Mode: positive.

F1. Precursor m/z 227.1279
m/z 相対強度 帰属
119.0856 5 C9H11+
121.1012 100 C9H13+
122.1046 10
135.1169 4 C10H15+ loss of C2H4O4
149.0962 5 C10H13O+ loss of C2H6O3
163.1119 23 C11H15O+ loss of CH2O2 + H2O
181.1223 13 C11H17O2+ loss of CH2O2
191.1068 20 C12H15O2+ loss of 2 H2O
209.1175 6 C12H17O3+ loss of H2O
227.1280 10 C12H19O4+ precursor
Which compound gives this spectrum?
C12H19O4+; most likely C12H18O4 as [M+H]+. No structure assigned. It comes off at 2.2 min.
Possible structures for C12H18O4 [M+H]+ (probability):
  12-hydroxyjasmonic acid, O=C(O)CC1CCC(=O)C1CC=CCCO: 14%
  5-[4-(5-oxooxolan-2-yl)butyl]oxolan-2-one, O=C1CCC(CCCCC2CCC(=O)O2)O1: 14%
  something else: 72%

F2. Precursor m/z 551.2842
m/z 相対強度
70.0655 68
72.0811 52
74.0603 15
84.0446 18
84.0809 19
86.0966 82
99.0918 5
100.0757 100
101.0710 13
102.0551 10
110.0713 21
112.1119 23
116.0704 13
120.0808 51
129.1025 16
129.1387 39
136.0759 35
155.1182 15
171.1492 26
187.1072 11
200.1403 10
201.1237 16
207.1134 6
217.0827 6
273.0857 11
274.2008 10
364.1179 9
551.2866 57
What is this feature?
Fragments with one fitting formula: 155.1182 C8H15N2O+, 136.0759 C8H10NO+, 129.1387 C7H17N2+, 129.1025 C6H13N2O+, 116.0704 C5H10NO2+, 112.1119 C7H14N+, 102.0551 C4H8NO2+, 101.0710 C4H9N2O+, 99.0918 C5H11N2+, 86.0966 C5H12N+, 84.0809 C5H10N+, 84.0446 C4H6NO+, 74.0603 C3H8NO+, 72.0811 C4H10N+, 70.0655 C4H8N+. Possible markers: 136.0759 (tyrosine immonium), 86.0966 (leucine or isoleucine immonium), 84.0809 (lysine or pipecolate immonium). No confident formula. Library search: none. It comes off at 2.1 min.

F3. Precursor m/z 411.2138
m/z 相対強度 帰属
56.0500 8 C3H6N+
70.0655 47 C4H8N+
72.0811 46 C4H10N+
74.0604 10 C3H8NO+
84.0445 11 C4H6NO+
84.0810 16 C5H10N+
86.0966 100 C5H12N+
95.0491 8 C6H7O+
96.0445 18 C5H6NO+
104.0528 10
110.0712 15
116.0704 13 C5H10NO2+
120.0808 52
129.1022 10 C6H13N2O+
132.1017 9 C6H14NO2+
136.0755 16 C8H10NO+
147.0440 9 C9H7O2+
164.1073 31 C10H14NO+
182.1175 8 C10H16NO2+
184.0733 9
198.0915 16 C13H12NO+
200.1278 50 C10H18NO3+
234.1119 9 C13H16NO3+
244.0961 8
357.1812 87 C20H25N2O4+ loss of 3 H2O
358.1860 26
375.1909 9 C20H27N2O5+ loss of 2 H2O
393.2015 8 C20H29N2O6+ loss of H2O
Best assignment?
C20H31N2O7+; most likely C20H30N2O7 as [M+H]+. No structure assigned. A better scan would help confirm this. It comes off at 2.1 min.

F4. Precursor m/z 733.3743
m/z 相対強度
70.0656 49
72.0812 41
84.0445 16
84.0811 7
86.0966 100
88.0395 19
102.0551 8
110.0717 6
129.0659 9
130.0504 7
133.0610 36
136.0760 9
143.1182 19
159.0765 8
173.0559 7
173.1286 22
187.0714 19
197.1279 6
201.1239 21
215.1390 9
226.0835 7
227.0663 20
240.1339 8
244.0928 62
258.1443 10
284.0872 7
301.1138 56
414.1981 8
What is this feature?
Fragments with one fitting formula: 159.0765 C6H11N2O3+, 143.1182 C7H15N2O+, 136.0760 C8H10NO+, 130.0504 C5H8NO3+, 129.0659 C5H9N2O2+, 102.0551 C4H8NO2+, 88.0395 C3H6NO2+, 86.0966 C5H12N+, 84.0811 C5H10N+, 84.0445 C4H6NO+, 72.0812 C4H10N+, 70.0656 C4H8N+. Possible markers: 86.0966 (leucine or isoleucine immonium), 84.0445 (glutamate or glutamine fragment), 70.0656 (proline immonium). No confident formula. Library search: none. It comes off at 2.2 min.

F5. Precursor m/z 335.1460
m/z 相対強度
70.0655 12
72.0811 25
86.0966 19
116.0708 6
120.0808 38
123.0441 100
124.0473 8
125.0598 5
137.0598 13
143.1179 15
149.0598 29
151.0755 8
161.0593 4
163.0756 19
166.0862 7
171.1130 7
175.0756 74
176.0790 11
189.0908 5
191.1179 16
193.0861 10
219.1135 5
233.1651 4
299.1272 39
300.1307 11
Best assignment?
Fragments with one fitting formula: 116.0708 C5H10NO2+, 86.0966 C5H12N+, 72.0811 C4H10N+, 70.0655 C4H8N+. Possible markers: 86.0966 (leucine or isoleucine immonium). No confident formula. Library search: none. It comes off at 2.1 min.

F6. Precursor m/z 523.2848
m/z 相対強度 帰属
70.0655 64 C4H8N+
72.0812 54 C4H10N+
74.0603 8 C3H8NO+
84.0446 21 C4H6NO+
84.0810 12 C5H10N+
86.0966 100 C5H12N+
101.0711 17 C4H9N2O+
102.0551 10 C4H8NO2+
104.0528 4
110.0714 13 C5H8N3+
116.0709 18 C5H10NO2+
120.0809 70
129.1022 11 C6H13N2O+
132.1020 10 C6H14NO2+
136.0758 45 C8H10NO+
155.1180 9 C8H15N2O+
166.0864 4 C9H12NO2+
187.1081 4 C8H15N2O3+
197.1288 9 C10H17N2O2+
200.1033 9 C8H14N3O3+
201.1234 8 C9H17N2O3+
213.1237 8
215.1389 13 C10H19N2O3+
235.1443 7
242.1501 12
243.1330 13
295.1669 4
523.2894 18 C22H40N6NaO7+ precursor
Annotation?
Ion formula probably C22H40N6NaO7+. This ion alone may not settle the call. It comes off at 2.2 min.

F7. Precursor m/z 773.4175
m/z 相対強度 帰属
70.0655 43 C4H8N+
72.0811 22 C4H10N+
84.0446 6 C4H6NO+
84.0811 5 C5H10N+
86.0966 100 C5H12N+
87.1002 5
101.0709 18 C4H9N2O+
120.0804 4
131.1181 6 C6H15N2O+
136.0758 6 C8H10NO+
157.1333 5 C8H17N2O+
159.0769 5 C6H11N2O3+
171.1129 7 C8H15N2O2+
187.0710 5 C7H11N2O4+
197.1283 4 C10H17N2O2+
198.0865 7 C8H12N3O3+
227.0653 6 C9H11N2O5+
242.1506 33 C11H20N3O3+
243.1097 9
244.0921 12 C9H14N3O5+
261.1189 15 C9H17N4O5+
311.1705 6
315.1588 4
329.1806 5
337.1836 5
382.2072 6
400.2184 7
495.3028 4
What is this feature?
Ion formula probably C32H57N10O12+. It comes off at 2.1 min.

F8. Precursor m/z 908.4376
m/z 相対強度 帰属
60.0449 20 C2H6NO+
70.0655 100 C4H8N+
72.0811 34 C4H10N+
84.0446 13 C4H6NO+
86.0967 9 C5H12N+
101.0709 34 C4H9N2O+
102.0550 9 C4H8NO2+
136.0758 42 C8H10NO+
181.0611 32 C8H9N2O3+
181.0975 14 C9H13N2O2+
183.1130 22 C9H15N2O2+
199.0710 14 C8H11N2O4+
228.1342 80 C10H18N3O3+
229.1183 47
233.1286 87 C13H17N2O2+
234.1320 12
246.1446 40
250.0821 13
261.1233 45 C14H17N2O3+
268.0929 13
286.1042 20
292.1283 16
357.1777 8
385.1714 5
389.1825 44
390.1812 5
506.2610 75
507.2640 19
Identity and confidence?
Ion formula probably C40H62N9O15+. It comes off at 2.3 min.

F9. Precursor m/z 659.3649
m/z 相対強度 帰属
60.0449 6 C2H6NO+
70.0655 100 C4H8N+
72.0810 40 C4H10N+
74.0603 10 C3H8NO+
84.0445 17 C4H6NO+
86.0966 98 C5H12N+
101.0711 10 C4H9N2O+
102.0550 10 C4H8NO2+
110.0714 22 C5H8N3+
116.0708 12 C5H10NO2+
118.0864 12 C5H12NO2+
120.0806 12
136.0761 23 C8H10NO+
147.0768 10 C5H11N2O3+
173.1294 10 C8H17N2O2+
183.1127 5 C9H15N2O2+
187.1077 6 C8H15N2O3+
187.1446 11 C9H19N2O2+
199.1077 28 C9H15N2O3+
201.1234 16 C9H17N2O3+
202.0818 32 C7H12N3O4+
215.1395 6 C10H19N2O3+
227.1027 28
228.1345 6 C10H18N3O3+
242.1499 12 C11H20N3O3+
315.1658 9
328.1504 11 C14H22N3O6+
445.2298 19 C19H33N4O8+
What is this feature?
Ion formula probably C29H51N6O11+. The call may need more than this one scan. It comes off at 2.2 min.

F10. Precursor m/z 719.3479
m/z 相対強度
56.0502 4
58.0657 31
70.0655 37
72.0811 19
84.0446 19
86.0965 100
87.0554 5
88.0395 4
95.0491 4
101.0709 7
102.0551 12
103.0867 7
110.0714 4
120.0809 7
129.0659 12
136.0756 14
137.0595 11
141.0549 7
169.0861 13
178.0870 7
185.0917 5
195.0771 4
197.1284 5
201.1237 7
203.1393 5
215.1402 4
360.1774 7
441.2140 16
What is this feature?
Fragments with one fitting formula: 141.0549 C7H9O3+, 103.0867 C4H11N2O+, 102.0551 C4H8NO2+, 101.0709 C4H9N2O+, 87.0554 C3H7N2O+, 86.0965 C5H12N+, 84.0446 C4H6NO+, 72.0811 C4H10N+, 70.0655 C4H8N+, 58.0657 C3H8N+. Possible markers: 86.0965 (leucine or isoleucine immonium), 84.0446 (glutamate or glutamine fragment), 70.0655 (proline immonium). No confident formula. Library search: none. It comes off at 2.1 min.

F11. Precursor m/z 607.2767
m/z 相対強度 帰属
56.0500 21 C3H6N+
70.0654 100 C4H8N+
72.0811 52 C4H10N+
74.0602 12 C3H8NO+
84.0446 22 C4H6NO+
84.0808 20 C5H10N+
86.0965 89 C5H12N+
87.0553 12 C3H7N2O+
97.0285 10 C5H5O2+
101.0711 24 C4H9N2O+
102.0550 12 C4H8NO2+
104.0529 93 C4H10NS+
110.0713 24 C5H8N3+
116.0706 27 C5H10NO2+
120.0810 24
130.0497 24 C5H8NO3+
136.0756 24 C8H10NO+
147.0764 61 C5H11N2O3+
187.1083 12 C8H15N2O3+
189.0869 24 C7H13N2O4+
200.1405 11
201.1240 10 C9H17N2O3+
215.1400 9 C10H19N2O3+
217.0825 57
217.1365 8 C10H21N2OS+
228.1351 8 C10H18N3O3+
260.1602 25 C11H22N3O4+
348.1233 29 C13H22N3O6S+
Best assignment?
Ion formula probably C24H43N6O10S+. It comes off at 1.9 min.

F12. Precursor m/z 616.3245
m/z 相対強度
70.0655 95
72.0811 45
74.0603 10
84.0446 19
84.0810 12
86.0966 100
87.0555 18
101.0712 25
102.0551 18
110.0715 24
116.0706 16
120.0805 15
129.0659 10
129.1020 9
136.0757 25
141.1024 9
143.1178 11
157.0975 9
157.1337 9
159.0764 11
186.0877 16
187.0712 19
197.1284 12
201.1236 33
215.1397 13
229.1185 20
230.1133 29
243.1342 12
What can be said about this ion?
Fragments with one fitting formula: 159.0764 C6H11N2O3+, 157.1337 C8H17N2O+, 141.1024 C7H13N2O+, 129.0659 C5H9N2O2+, 116.0706 C5H10NO2+, 102.0551 C4H8NO2+, 101.0712 C4H9N2O+, 87.0555 C3H7N2O+, 86.0966 C5H12N+, 84.0810 C5H10N+, 84.0446 C4H6NO+, 74.0603 C3H8NO+, 72.0811 C4H10N+, 70.0655 C4H8N+. Possible markers: 86.0966 (leucine or isoleucine immonium), 84.0446 (glutamate or glutamine fragment), 70.0655 (proline immonium). No confident formula. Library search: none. It comes off at 2.2 min.

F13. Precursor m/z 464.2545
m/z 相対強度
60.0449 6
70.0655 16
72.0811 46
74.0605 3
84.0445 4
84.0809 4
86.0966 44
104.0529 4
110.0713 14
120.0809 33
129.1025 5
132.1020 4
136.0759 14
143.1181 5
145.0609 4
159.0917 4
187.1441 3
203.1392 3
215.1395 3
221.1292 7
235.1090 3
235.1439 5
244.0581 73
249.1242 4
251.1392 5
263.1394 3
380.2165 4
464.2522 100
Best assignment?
Fragments with one fitting formula: 159.0917 C10H11N2+, 143.1181 C7H15N2O+, 136.0759 C8H10NO+, 129.1025 C6H13N2O+, 86.0966 C5H12N+, 84.0809 C5H10N+, 72.0811 C4H10N+, 70.0655 C4H8N+, 60.0449 C2H6NO+. Possible markers: 136.0759 (tyrosine immonium), 86.0966 (leucine or isoleucine immonium), 70.0655 (proline immonium). No confident formula. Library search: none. It comes off at 2.3 min.

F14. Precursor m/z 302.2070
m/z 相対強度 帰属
86.0966 70 C5H12N+
132.1020 15 C6H14NO2+
143.1180 100 C7H15N2O+
144.1218 8
171.1129 23 C8H15N2O2+
Annotation?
[M+H]+ of C14H27N3O4; a weak lead is Gly-Leu-Ile, CCC(C)C(NC(=O)C(CC(C)C)NC(=O)CN)C(=O)O or something close to it. It comes off at 2.3 min.
Possible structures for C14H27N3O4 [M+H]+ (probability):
  Gly-Ile-Ile, CCC(C)C(NC(=O)C(NC(=O)CN)C(C)CC)C(=O)O: 17%
  Gly-Leu-Ile, CCC(C)C(NC(=O)C(CC(C)C)NC(=O)CN)C(=O)O: 5%
  Gly-Ile-Leu, CCC(C)C(NC(=O)CN)C(=O)NC(CC(C)C)C(=O)O: 4%
  something else: 74%

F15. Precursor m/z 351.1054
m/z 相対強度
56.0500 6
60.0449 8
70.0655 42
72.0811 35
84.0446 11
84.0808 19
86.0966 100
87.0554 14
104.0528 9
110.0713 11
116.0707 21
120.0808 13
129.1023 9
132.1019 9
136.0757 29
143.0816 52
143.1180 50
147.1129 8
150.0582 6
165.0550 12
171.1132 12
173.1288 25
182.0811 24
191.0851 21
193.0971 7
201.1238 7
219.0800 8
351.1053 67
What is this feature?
Fragments with one fitting formula: 116.0707 C5H10NO2+, 87.0554 C3H7N2O+, 86.0966 C5H12N+, 84.0808 C5H10N+, 84.0446 C4H6NO+, 72.0811 C4H10N+, 70.0655 C4H8N+, 60.0449 C2H6NO+, 56.0500 C3H6N+. Possible markers: 86.0966 (leucine or isoleucine immonium), 84.0808 (lysine or pipecolate immonium), 70.0655 (proline immonium). Candidate ion formulas, none certain: C11H20N4O7P+, score 0.10. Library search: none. It comes off at 1.9 min.

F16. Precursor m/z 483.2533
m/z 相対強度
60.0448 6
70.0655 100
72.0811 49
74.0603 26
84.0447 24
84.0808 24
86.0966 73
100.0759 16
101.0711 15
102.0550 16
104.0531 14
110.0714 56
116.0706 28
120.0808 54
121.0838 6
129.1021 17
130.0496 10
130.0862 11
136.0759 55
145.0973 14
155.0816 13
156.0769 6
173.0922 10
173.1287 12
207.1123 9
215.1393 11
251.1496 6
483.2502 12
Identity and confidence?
Fragments with one fitting formula: 136.0759 C8H10NO+, 130.0496 C5H8NO3+, 116.0706 C5H10NO2+, 102.0550 C4H8NO2+, 101.0711 C4H9N2O+, 100.0759 C5H10NO+, 86.0966 C5H12N+, 84.0808 C5H10N+, 84.0447 C4H6NO+, 74.0603 C3H8NO+, 72.0811 C4H10N+, 70.0655 C4H8N+, 60.0448 C2H6NO+. Possible markers: 136.0759 (tyrosine immonium), 86.0966 (leucine or isoleucine immonium), 84.0808 (lysine or pipecolate immonium). No confident formula. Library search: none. It comes off at 2.1 min.

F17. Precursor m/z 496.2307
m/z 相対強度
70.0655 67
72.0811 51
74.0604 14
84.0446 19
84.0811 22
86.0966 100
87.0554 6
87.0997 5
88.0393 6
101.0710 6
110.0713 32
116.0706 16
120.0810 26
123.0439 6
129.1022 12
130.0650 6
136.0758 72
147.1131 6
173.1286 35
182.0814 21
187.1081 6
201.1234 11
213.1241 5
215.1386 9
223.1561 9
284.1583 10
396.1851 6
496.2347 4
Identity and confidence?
Fragments with one fitting formula: 130.0650 C9H8N+, 116.0706 C5H10NO2+, 101.0710 C4H9N2O+, 88.0393 C3H6NO2+, 87.0554 C3H7N2O+, 86.0966 C5H12N+, 84.0811 C5H10N+, 84.0446 C4H6NO+, 74.0604 C3H8NO+, 72.0811 C4H10N+, 70.0655 C4H8N+. Possible markers: 86.0966 (leucine or isoleucine immonium), 84.0811 (lysine or pipecolate immonium), 84.0446 (glutamate or glutamine fragment). No confident formula. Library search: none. It comes off at 1.8 min.

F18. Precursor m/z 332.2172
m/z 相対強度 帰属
70.0655 16 C4H8N+
72.0811 37 C4H10N+
74.0603 27 C3H8NO+
84.0447 5 C4H6NO+
84.0808 9 C5H10N+
86.0966 100 C5H12N+
87.1000 6
110.0715 8 C5H8N3+
116.0706 7 C5H10NO2+
118.0863 8 C5H12NO2+
120.0809 12
123.0441 11 C7H7O2+
128.1070 8 C7H14NO+
129.1023 5 C6H13N2O+
132.1017 6 C6H14NO2+
136.0755 4 C8H10NO+
142.1228 17 C8H16NO+
149.0598 36 C9H9O2+
173.1286 23 C8H17N2O2+
187.1442 35 C9H19N2O2+
188.1472 4
197.1286 4 C10H17N2O2+
201.1233 14 C9H17N2O3+
215.1394 30 C10H19N2O3+
216.1425 4
219.1340 32 C9H19N2O4+
233.1494 9 C10H21N2O4+ loss of C5H9NO
Identity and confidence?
C15H30N3O5+; most likely C15H29N3O5 as [M+H]+. No structure assigned. It comes off at 1.9 min.
Possible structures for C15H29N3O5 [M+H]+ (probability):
  Leu-Thr-Val, CC(C)CC(N)C(=O)NC(C(=O)NC(C(=O)O)C(C)C)C(C)O: 7%
  Val-Thr-Leu, CC(C)CC(NC(=O)C(NC(=O)C(N)C(C)C)C(C)O)C(=O)O: 7%
  something else: 86%

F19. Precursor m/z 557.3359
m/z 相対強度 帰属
70.0655 31 C4H8N+
72.0811 14 C4H10N+
84.0444 4 C4H6NO+
84.0809 9 C5H10N+
86.0966 18 C5H12N+
98.0966 7 C6H12N+
101.0710 5 C4H9N2O+
110.0714 8 C5H8N3+
112.1122 37 C7H14N+
116.0708 4 C5H10NO2+
129.1386 28 C7H17N2+
151.0757 9 C9H11O2+
155.1182 8 C8H15N2O+
191.0703 100 C11H11O3+
192.0739 11
215.1396 13 C10H19N2O3+
222.1127 6 C12H16NO3+
247.1441 6 C14H19N2O2+
248.1277 20 C14H18NO3+
319.2028 6 C18H27N2O3+
378.2385 8 C20H32N3O4+
393.2482 10 C20H33N4O4+
557.3339 63 C30H45N4O6+ precursor
What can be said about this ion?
C30H45N4O6+; most likely C30H44N4O6 as [M+H]+. No structure assigned. It comes off at 1.9 min.

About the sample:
Organism: Mus musculus
Acquired on: Q Exactive
Material: feces
Strain: C57BL/6N
Method: C18 UHPLC, Q Exactive, positive mode
Study: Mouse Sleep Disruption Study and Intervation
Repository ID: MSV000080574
